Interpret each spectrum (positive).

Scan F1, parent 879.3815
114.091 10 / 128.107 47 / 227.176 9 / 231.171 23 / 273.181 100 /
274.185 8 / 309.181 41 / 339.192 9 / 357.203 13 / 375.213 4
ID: Small ions: 128.107 C7H14NO+, 114.091 C6H12NO+. Elutes at 148 s.

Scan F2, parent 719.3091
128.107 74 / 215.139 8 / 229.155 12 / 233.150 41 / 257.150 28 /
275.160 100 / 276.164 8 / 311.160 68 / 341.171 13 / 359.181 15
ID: Small ions: 128.107 C7H14NO+. Candidate ion formulas, none certain: C28H51N2O19+, score 0.38. Elutes at 90 s.

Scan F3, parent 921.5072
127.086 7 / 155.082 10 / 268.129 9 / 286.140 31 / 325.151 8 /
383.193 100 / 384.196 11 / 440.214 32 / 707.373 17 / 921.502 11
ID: Small ions: 155.082 C7H11N2O2+, 127.086 C6H11N2O+. Elutes at 158 s.

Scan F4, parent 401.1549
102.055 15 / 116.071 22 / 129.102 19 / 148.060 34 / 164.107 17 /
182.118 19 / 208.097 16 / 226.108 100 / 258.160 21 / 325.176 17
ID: Tentative composition C17H25N2O9+. Elutes at 159 s.
Fragment ions: 102.055 C4H8NO2+; 116.071 C5H10NO2+; 129.102 C6H13N2O+; 148.060 C5H10NO4+; 164.107 C10H14NO+; 182.118 C10H16NO2+; 208.097 C11H14NO3+; 226.108 C11H16NO4+

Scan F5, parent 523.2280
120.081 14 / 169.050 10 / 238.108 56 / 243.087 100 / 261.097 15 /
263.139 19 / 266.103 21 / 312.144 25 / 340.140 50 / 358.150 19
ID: Small ions: 169.050 C8H9O4+, 120.081 C8H10N+. Candidate ion formulas, none certain: C25H35N2O10+, score 0.49. Elutes at 214 s.

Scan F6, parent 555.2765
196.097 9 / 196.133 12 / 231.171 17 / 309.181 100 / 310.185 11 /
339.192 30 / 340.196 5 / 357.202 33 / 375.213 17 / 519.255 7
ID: Losses from the precursor: C6H12O6 to 375.213, C12H20O10 to 231.171. Elutes at 40 s.

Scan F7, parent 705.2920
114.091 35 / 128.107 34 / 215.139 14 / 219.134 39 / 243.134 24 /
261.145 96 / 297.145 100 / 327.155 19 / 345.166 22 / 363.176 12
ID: Small ions: 128.107 C7H14NO+, 114.091 C6H12NO+. Candidate ion formulas, none certain: C40H41N4O8+, score 0.11. Elutes at 38 s.

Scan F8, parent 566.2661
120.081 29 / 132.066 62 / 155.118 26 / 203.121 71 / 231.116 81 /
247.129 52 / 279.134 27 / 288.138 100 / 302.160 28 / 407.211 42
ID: Tentative composition C26H40N5O7S+. Elutes at 176 s.
Fragment ions: 120.081 C8H10N+; 132.066 C5H10NO3+; 155.118 C8H15N2O+; 203.121 C9H19N2OS+; 247.129 C10H19N2O5+; 279.134 C14H19N2O4+; 302.160 C14H24NO6+

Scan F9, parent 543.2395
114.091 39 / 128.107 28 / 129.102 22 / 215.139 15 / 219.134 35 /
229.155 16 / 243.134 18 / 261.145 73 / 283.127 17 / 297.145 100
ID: Losses from the precursor: C12H20O10 to 219.134. Small ions: 129.102 C6H13N2O+, 128.107 C7H14NO+, 114.091 C6H12NO+. Elutes at 40 s.

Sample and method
Species: Streptomyces mirabilis
Mass spectrometer: Q Exactive
Medium: R2A
Method: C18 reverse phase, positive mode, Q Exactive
Material: culture supernatant
Extract: methanol-water (1:1)
Strain: Streptomyces mirabilis
Project: Populus trees 153 microbial isolates
Repository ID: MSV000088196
